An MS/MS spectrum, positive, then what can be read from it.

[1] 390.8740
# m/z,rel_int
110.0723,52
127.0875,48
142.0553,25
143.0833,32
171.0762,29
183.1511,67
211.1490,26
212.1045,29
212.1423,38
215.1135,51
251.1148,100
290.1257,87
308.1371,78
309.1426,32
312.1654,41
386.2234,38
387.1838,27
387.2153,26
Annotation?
Low-mass fragments fit 127.0875 C6H11N2O+. Formula: undetermined. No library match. tR 170 s.

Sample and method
Mass spectrometer: maXis
Study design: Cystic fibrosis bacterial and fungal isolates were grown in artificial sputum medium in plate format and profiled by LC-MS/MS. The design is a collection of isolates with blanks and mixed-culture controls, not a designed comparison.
Run type: blank
Title: CF Strains ASM Media
Keywords: Cystic Fibrosis, isolates, pathogen
